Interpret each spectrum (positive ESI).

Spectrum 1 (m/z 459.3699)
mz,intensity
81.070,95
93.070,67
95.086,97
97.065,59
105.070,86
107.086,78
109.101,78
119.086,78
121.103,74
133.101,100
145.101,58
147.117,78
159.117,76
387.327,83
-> Tentative formulas, best first: C26H51O6+ (79% of fragment height). Fragments with one fitting formula: 159.117 C12H15+, 147.117 C11H15+, 145.101 C11H13+, 133.101 C10H13+, 119.086 C9H11+, 109.101 C8H13+, 107.086 C8H11+, 105.070 C8H9+, 95.086 C7H11+, 93.070 C7H9+, 81.070 C6H9+. RT = 267 s

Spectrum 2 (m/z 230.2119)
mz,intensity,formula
81.071,57,C6H9+ loss of C7H19NO2
83.086,71,C6H11+ loss of C7H17NO2
93.071,31,C7H9+ loss of C6H19NO2
95.086,65,C7H11+ loss of C6H17NO2
97.066,36,C6H9O+ loss of C7H19NO
97.101,97,C7H13+ loss of C6H15NO2
100.076,34,
107.086,32,C8H11+ loss of C5H17NO2
121.101,65,C9H13+ loss of C4H15NO2
135.117,25,C10H15+ loss of C3H13NO2
177.164,84,C13H21+ loss of 2 H2O + NH3
195.175,26,C13H23O+ loss of H2O + NH3
212.201,100,C13H26NO+ loss of H2O
213.130,37,
-> Ion formula probably C13H28NO2+. The call may need more than this one scan. RT = 281 s

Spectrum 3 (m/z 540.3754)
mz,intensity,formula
80.055,6,
89.060,6,C4H9O2+
101.060,100,C5H9O2+
102.069,6,
109.102,5,
115.075,7,C6H11O2+
119.087,5,
126.079,5,
126.104,5,
136.062,24,
146.096,5,
155.013,5,
299.262,5,
447.356,5,
-> Ion formula probably C26H54NO10+. RT = 289 s

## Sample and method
Source: Zea mays
Acquired on: Q-Exactive
Preparation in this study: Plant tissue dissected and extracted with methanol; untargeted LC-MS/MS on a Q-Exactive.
Extract: methanol
Treatment: untreated control
Material: corn plant tissue
Title: Corn-Bacillus Interaction V
